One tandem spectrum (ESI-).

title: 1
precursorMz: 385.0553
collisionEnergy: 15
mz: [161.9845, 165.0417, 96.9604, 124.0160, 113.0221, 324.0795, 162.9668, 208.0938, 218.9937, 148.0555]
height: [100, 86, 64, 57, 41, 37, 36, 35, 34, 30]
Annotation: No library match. Formula: undetermined. RT 106 s.

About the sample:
Instrument: Waters SYNAPT G2-S
